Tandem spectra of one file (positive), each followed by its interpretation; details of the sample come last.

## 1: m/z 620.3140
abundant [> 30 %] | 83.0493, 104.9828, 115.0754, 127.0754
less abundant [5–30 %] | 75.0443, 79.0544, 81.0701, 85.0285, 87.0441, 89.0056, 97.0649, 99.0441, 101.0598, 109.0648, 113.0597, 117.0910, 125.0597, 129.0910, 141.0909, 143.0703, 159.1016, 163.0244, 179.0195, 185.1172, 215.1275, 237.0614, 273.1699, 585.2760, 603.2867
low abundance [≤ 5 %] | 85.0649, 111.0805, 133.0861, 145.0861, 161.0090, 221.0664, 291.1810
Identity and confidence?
Losses from the precursor: NH3 to 603.2867, H2O + NH3 to 585.2760. Low-mass fragments fit 159.1016 C8H15O3+, 143.0703 C7H11O3+, 141.0909 C8H13O2+, 129.0910 C7H13O2+, 127.0754 C7H11O2+, 125.0597 C7H9O2+, 117.0910 C6H13O2+, 115.0754 C6H11O2+, 113.0597 C6H9O2+, 109.0648 C7H9O+, 101.0598 C5H9O2+, 99.0441 C5H7O2+, 97.0649 C6H9O+, 87.0441 C4H7O2+, 85.0285 C4H5O2+, 83.0493 C5H7O+, 81.0701 C6H9+, 79.0544 C6H7+, 75.0443 C3H7O2+. No confident formula. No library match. Retention time: 7.6 min.

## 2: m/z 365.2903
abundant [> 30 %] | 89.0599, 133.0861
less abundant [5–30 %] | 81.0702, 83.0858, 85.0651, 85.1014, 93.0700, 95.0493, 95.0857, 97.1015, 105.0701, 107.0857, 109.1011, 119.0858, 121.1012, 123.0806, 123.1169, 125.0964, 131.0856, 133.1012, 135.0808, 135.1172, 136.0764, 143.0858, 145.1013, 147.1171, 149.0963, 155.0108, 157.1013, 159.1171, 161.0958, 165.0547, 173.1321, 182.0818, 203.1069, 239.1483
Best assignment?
Ranked ion formulas (unconfirmed): C19H41O6+ (96% of fragment height). The first would be C19H40O6 as [M+H]+. Assuming C19H41O6+: peaks explained: 239.1483 C10H23O6+, 173.1321 C13H17+, 161.0958 C11H13O+, 159.1171 C12H15+, 157.1013 C12H13+, 149.0963 C10H13O+, 147.1171 C11H15+, 145.1013 C11H13+, 143.0858 C11H11+, 135.1172 C10H15+, 135.0808 C9H11O+, 133.1012 C10H13+, 133.0861 C6H13O3+, 131.0856 C10H11+, 125.0964 C8H13O+, 123.1169 C9H15+, 123.0806 C8H11O+, 121.1012 C9H13+, 119.0858 C9H11+, 109.1011 C8H13+, 107.0857 C8H11+, 105.0701 C8H9+, 97.1015 C7H13+, 95.0857 C7H11+, 95.0493 C6H7O+, 93.0700 C7H9+, 89.0599 C4H9O2+, 85.1014 C6H13+, 85.0651 C5H9O+, 83.0858 C6H11+, 81.0702 C6H9+. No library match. Retention time: 10.1 min.

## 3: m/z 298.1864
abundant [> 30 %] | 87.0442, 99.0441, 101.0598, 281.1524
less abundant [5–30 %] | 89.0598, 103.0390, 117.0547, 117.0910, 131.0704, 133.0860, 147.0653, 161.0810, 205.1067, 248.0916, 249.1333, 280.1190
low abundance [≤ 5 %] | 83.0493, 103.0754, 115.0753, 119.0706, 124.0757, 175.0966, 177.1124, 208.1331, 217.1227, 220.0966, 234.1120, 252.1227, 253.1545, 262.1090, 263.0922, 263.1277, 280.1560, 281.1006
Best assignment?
Ion C12H28NO7+, likely [M+NH4]+ of C12H24O7; structure open. This scan alone may not settle the call. (p = 0.84). Retention time: 3.9 min.
Peaks: 87.0442 C4H7O2+ | 89.0598 C4H9O2+ | 99.0441 C5H7O2+ | 101.0598 C5H9O2+ | 103.0390 C4H7O3+ | 117.0547 C5H9O3+ | 117.0910 C6H13O2+ | 131.0704 C6H11O3+ | 133.0860 C6H13O3+ | 147.0653 C6H11O4+ | 161.0810 C7H13O4+ | 205.1067 C9H17O5+ | 249.1333 C11H21O6+

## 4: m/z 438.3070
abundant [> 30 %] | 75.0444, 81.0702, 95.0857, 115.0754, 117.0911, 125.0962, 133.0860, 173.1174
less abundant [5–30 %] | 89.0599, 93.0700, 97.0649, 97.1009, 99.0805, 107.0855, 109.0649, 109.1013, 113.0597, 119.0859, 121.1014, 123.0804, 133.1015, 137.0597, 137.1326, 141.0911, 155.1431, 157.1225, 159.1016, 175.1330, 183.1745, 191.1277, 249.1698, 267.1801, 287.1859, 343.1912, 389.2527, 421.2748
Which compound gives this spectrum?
Ion C21H44NO8+, likely [M+NH4]+ of C21H40O8; structure open. (p = 0.88). Retention time: 9.2 min.
Peaks: 75.0444 C3H7O2+ | 81.0702 C6H9+ | 89.0599 C4H9O2+ | 93.0700 C7H9+ | 95.0857 C7H11+ | 97.0649 C6H9O+ | 97.1009 C7H13+ | 99.0805 C6H11O+ | 107.0855 C8H11+ | 109.0649 C7H9O+ | 109.1013 C8H13+ | 113.0597 C6H9O2+ | 115.0754 C6H11O2+ | 117.0911 C6H13O2+ | 119.0859 C9H11+ | 121.1014 C9H13+ | 123.0804 C8H11O+ | 125.0962 C8H13O+ | 133.0860 C6H13O3+ | 133.1015 C10H13+ | 137.0597 C8H9O2+ | 137.1326 C10H17+ | 141.0911 C8H13O2+ | 155.1431 C10H19O+ | 157.1225 C9H17O2+ | 159.1016 C8H15O3+ | 173.1174 C9H17O3+ | 175.1330 C9H19O3+ | 183.1745 C12H23O+ | 191.1277 C9H19O4+ | 249.1698 C12H25O5+ | 267.1801 C12H27O6+ | 389.2527 C20H37O7+

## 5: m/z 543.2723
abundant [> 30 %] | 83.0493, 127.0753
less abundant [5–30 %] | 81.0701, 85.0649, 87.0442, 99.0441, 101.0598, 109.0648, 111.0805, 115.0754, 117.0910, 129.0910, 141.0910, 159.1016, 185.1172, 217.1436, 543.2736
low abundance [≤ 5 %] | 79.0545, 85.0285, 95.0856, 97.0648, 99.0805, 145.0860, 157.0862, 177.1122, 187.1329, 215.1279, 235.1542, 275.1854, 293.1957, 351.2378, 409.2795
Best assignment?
Ranked ion formulas (unconfirmed): C27H44O9P+ (100% of fragment height); C29H39N2O8+ (100% of fragment height). Assuming C27H44O9P+: peaks explained: 275.1854 C14H27O5+, 217.1436 C11H21O4+, 185.1172 C10H17O3+, 159.1016 C8H15O3+, 141.0910 C8H13O2+, 129.0910 C7H13O2+, 127.0753 C7H11O2+, 117.0910 C6H13O2+, 115.0754 C6H11O2+, 111.0805 C7H11O+, 109.0648 C7H9O+, 101.0598 C5H9O2+, 99.0441 C5H7O2+, 87.0442 C4H7O2+, 85.0649 C5H9O+, 85.0285 C4H5O2+, 83.0493 C5H7O+, 81.0701 C6H9+. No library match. Retention time: 6.8 min.

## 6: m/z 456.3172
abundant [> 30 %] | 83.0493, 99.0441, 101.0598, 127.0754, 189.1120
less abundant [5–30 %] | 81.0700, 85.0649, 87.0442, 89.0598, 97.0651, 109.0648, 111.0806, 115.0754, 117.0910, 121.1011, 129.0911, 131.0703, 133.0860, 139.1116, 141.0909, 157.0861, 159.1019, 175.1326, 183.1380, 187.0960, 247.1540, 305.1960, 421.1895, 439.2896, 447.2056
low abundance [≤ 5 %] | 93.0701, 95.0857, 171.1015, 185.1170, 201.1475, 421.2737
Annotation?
Losses from the precursor: NH3 to 439.2896. Ranked ion formulas (unconfirmed): C21H46NO9+ (93% of fragment height). The first would be C21H42O9 as [M+NH4]+. Assuming C21H46NO9+: fragments: 439.2896 C21H43O9+, 247.1540 C12H23O5+, 189.1120 C9H17O4+, 187.0960 C9H15O4+, 185.1170 C10H17O3+, 183.1380 C11H19O2+, 175.1326 C9H19O3+, 171.1015 C9H15O3+, 159.1019 C8H15O3+, 157.0861 C8H13O3+, 141.0909 C8H13O2+, 139.1116 C9H15O+, 133.0860 C6H13O3+, 131.0703 C6H11O3+, 129.0911 C7H13O2+, 127.0754 C7H11O2+, 121.1011 C9H13+, 117.0910 C6H13O2+, 115.0754 C6H11O2+, 111.0806 C7H11O+, 109.0648 C7H9O+, 101.0598 C5H9O2+, 99.0441 C5H7O2+, 97.0651 C6H9O+, 95.0857 C7H11+, 93.0701 C7H9+, 89.0598 C4H9O2+, 87.0442 C4H7O2+, 85.0649 C5H9O+, 83.0493 C5H7O+, 81.0700 C6H9+. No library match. Retention time: 6.9 min.

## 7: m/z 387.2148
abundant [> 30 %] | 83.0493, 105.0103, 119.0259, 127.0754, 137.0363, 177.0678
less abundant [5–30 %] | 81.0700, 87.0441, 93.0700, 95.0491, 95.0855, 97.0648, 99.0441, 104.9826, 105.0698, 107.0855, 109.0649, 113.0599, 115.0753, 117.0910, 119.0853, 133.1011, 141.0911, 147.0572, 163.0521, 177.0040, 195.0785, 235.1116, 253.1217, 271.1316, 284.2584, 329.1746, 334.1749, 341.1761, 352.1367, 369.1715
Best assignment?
Best ion formula, uncertain: C16H36O8P+. The call may need more than this one scan. (p = 0.56). Retention time: 6.8 min.
Ranked candidates for C16H35O8P [M+H]+: CCCCOCCOP(=O)(OCCOCCO)OCCOCCCC (in silico): 0.11 | something else: 0.89
Peaks: 81.0700 C6H9+ | 83.0493 C5H7O+ | 87.0441 C4H7O2+ | 93.0700 C7H9+ | 95.0491 C6H7O+ | 95.0855 C7H11+ | 97.0648 C6H9O+ | 99.0441 C5H7O2+ | 104.9826 C2HO5+ | 105.0698 C8H9+ | 107.0855 C8H11+ | 109.0649 C7H9O+ | 113.0599 C6H9O2+ | 115.0753 C6H11O2+ | 117.0910 C6H13O2+ | 119.0853 C9H11+ | 127.0754 C7H11O2+ | 133.1011 C10H13+ | 137.0363 C4H10O3P+ | 141.0911 C8H13O2+ | 163.0521 C6H12O3P+ | 177.0678 C7H14O3P+ | 195.0785 C7H16O4P+ | 271.1316 C10H24O6P+

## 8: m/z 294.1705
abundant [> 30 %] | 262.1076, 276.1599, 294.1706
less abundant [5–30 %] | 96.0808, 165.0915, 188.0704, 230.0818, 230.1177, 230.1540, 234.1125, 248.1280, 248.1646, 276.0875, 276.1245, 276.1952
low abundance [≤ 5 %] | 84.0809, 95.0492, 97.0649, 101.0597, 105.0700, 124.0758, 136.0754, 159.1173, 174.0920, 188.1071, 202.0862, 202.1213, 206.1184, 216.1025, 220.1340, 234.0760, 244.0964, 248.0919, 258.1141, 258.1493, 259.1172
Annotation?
Best ion formula, uncertain: C16H24NO4+. Retention time: 4.1 min.

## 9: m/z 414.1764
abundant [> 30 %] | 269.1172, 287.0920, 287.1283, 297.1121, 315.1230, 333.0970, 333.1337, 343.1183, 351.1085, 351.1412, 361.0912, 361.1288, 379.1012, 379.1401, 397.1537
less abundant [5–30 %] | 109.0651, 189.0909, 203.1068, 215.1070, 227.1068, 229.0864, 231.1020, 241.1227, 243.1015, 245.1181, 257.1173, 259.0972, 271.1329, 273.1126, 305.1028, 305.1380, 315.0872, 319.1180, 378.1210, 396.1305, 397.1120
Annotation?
Losses from the precursor: H2O + NH3 to 379.1401. Ranked ion formulas (unconfirmed): C19H28NO9+ (72% of fragment height). The first would be C19H24O9 as [M+NH4]+. Assuming C19H28NO9+: fragment formulas: 379.1401 C19H23O8+, 361.1288 C19H21O7+, 351.1085 C17H19O8+, 343.1183 C19H19O6+, 333.1337 C18H21O6+, 333.0970 C17H17O7+, 319.1180 C17H19O6+, 315.1230 C18H19O5+, 315.0872 C17H15O6+, 305.1380 C17H21O5+, 305.1028 C16H17O6+, 297.1121 C18H17O4+, 287.1283 C17H19O4+, 287.0920 C16H15O5+, 273.1126 C16H17O4+, 271.1329 C17H19O3+, 269.1172 C17H17O3+, 257.1173 C16H17O3+, 245.1181 C15H17O3+, 241.1227 C16H17O2+, 231.1020 C14H15O3+, 227.1068 C15H15O2+, 215.1070 C14H15O2+, 203.1068 C13H15O2+, 189.0909 C12H13O2+, 109.0651 C7H9O+. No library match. Retention time: 3.7 min.

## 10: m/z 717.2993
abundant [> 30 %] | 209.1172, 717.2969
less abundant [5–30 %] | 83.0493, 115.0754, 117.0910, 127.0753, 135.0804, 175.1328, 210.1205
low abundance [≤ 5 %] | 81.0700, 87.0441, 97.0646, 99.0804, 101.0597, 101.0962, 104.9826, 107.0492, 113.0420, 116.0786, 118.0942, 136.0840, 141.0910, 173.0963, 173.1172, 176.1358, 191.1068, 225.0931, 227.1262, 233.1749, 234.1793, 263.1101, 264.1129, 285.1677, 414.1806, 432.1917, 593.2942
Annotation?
Low-mass fragments fit 141.0910 C8H13O2+, 135.0804 C9H11O+, 127.0753 C7H11O2+, 117.0910 C6H13O2+, 115.0754 C6H11O2+, 97.0646 C6H9O+, 87.0441 C4H7O2+, 83.0493 C5H7O+, 81.0700 C6H9+. No confident formula. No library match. Retention time: 8.7 min.

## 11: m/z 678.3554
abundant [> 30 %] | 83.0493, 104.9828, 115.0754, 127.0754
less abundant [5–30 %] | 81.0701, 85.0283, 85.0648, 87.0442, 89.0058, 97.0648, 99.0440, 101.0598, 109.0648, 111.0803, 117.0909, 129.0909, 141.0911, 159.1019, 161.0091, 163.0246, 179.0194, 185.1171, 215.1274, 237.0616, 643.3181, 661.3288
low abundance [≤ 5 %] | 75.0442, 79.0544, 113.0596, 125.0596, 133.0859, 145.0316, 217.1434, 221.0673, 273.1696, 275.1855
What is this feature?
Ranked ion formulas (unconfirmed): C28H56NO17+ (93% of fragment height). The first would be C28H52O17 as [M+NH4]+. Assuming C28H56NO17+: fragments: 661.3288 C28H53O17+, 643.3181 C28H51O16+, 275.1855 C14H27O5+, 237.0616 C8H13O8+, 217.1434 C11H21O4+, 215.1274 C11H19O4+, 185.1171 C10H17O3+, 179.0194 C5H7O7+, 163.0246 C5H7O6+, 161.0091 C5H5O6+, 159.1019 C8H15O3+, 141.0911 C8H13O2+, 133.0859 C6H13O3+, 129.0909 C7H13O2+, 127.0754 C7H11O2+, 125.0596 C7H9O2+, 117.0909 C6H13O2+, 115.0754 C6H11O2+, 113.0596 C6H9O2+, 111.0803 C7H11O+, 109.0648 C7H9O+, 104.9828 C2HO5+, 101.0598 C5H9O2+, 99.0440 C5H7O2+, 97.0648 C6H9O+, 87.0442 C4H7O2+, 85.0648 C5H9O+, 85.0283 C4H5O2+, 83.0493 C5H7O+, 81.0701 C6H9+, 79.0544 C6H7+. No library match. Retention time: 8.0 min.

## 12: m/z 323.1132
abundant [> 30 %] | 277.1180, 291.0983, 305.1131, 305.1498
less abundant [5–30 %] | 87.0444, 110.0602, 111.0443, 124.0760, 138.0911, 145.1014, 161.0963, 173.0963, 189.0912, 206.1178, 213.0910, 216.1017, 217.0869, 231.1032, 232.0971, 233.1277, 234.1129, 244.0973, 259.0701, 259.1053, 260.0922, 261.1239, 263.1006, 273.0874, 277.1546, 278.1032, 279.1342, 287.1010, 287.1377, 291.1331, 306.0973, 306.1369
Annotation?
Likely calcium adduct ion: CaC14H23N2O2S+. (p = 0.57). Retention time: 2.8 min.

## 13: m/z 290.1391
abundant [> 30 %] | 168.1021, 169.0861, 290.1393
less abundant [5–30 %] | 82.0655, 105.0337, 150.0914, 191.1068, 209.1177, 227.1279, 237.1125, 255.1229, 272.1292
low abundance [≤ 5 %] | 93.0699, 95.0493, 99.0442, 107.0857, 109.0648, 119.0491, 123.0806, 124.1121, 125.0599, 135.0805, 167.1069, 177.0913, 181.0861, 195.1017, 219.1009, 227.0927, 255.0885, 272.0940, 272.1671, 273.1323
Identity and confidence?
[M+H]+ of C16H19NO4; best candidate, uncertain: Benzoylecgonine, CN1C2CCC1C(C(=O)O)C(OC(=O)c1ccccc1)C2. (p = 0.64). Retention time: 4.1 min.
Ranked candidates for C16H19NO4 [M+H]+: Benzoylecgonine, CN1C2CCC1C(C(=O)O)C(OC(=O)c1ccccc1)C2: 0.64 | CN1C2CCC1C(C(=O)c1ccccc1)C(O)C2C(=O)O: 0.06 | CN1C2CCC1CC(OC(=O)c1ccccc1)(C(=O)O)C2: 0.04 | something else: 0.26
Peaks: 82.0655 C5H8N+ | 105.0337 C7H5O+ | 123.0806 C8H11O+ | 150.0914 C9H12NO+ | 168.1021 C9H14NO2+ | 169.0861 C9H13O3+ | 191.1068 C12H15O2+ | 195.1017 C11H15O3+ | 209.1177 C12H17O3+ | 237.1125 C13H17O4+ | 272.1292 C16H18NO3+ | 290.1393 C16H20NO4+ (precursor)

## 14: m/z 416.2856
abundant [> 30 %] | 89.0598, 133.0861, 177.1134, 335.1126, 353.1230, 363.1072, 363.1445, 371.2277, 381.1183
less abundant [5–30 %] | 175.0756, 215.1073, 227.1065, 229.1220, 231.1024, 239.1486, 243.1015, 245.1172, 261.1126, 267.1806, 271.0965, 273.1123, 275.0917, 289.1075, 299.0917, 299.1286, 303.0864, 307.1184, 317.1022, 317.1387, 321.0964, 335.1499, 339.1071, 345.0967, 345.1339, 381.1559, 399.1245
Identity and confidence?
Best ion formula, uncertain: C18H42NO9+. This scan alone may not settle the call. Some main peaks are unassigned, so the spectrum may be mixed. Retention time: 3.6 min.

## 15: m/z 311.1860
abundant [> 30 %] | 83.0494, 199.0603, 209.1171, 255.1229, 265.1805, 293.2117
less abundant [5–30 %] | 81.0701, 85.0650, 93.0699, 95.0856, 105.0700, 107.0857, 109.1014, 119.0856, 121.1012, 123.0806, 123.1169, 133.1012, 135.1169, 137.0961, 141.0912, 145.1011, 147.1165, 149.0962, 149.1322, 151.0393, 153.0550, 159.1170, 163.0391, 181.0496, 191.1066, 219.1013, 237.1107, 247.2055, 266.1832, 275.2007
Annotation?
Ion C17H27O5+, likely [M+H]+ of C17H26O5; structure open. (p = 0.78). Retention time: 9.8 min.
Peaks: 81.0701 C6H9+ | 83.0494 C5H7O+ | 85.0650 C5H9O+ | 93.0699 C7H9+ | 95.0856 C7H11+ | 105.0700 C8H9+ | 107.0857 C8H11+ | 109.1014 C8H13+ | 119.0856 C9H11+ | 121.1012 C9H13+ | 123.0806 C8H11O+ | 123.1169 C9H15+ | 133.1012 C10H13+ | 135.1169 C10H15+ | 137.0961 C9H13O+ | 141.0912 C8H13O2+ | 145.1011 C11H13+ | 147.1165 C11H15+ | 149.0962 C10H13O+ | 149.1322 C11H17+ | 151.0393 C8H7O3+ | 153.0550 C8H9O3+ | 159.1170 C12H15+ | 163.0391 C9H7O3+ | 181.0496 C9H9O4+ | 191.1066 C12H15O2+ | 199.0603 C9H11O5+ | 209.1171 C12H17O3+ | 255.1229 C13H19O5+ | 265.1805 C16H25O3+

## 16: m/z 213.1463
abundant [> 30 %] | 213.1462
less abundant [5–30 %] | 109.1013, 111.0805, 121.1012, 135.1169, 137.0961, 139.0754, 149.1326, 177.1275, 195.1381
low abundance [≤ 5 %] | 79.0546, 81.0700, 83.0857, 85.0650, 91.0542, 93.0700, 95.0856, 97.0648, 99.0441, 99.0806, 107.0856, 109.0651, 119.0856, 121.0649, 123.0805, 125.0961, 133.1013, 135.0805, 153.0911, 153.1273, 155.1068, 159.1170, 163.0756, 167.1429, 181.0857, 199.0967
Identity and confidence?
The ion is C10H22NaO3+. Another ion of the same compound would help confirm this. Retention time: 6.7 min.

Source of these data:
Source given for the study: environmental samples
Acquired on: Q Exactive
Preparation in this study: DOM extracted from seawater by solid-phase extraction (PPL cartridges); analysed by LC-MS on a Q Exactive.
Method: Q Exactive LC-MS
Setting: coral reef
Material: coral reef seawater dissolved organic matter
Extract: solid-phase extraction (PPL)
Dataset: DOM - Curacao Coral Reef
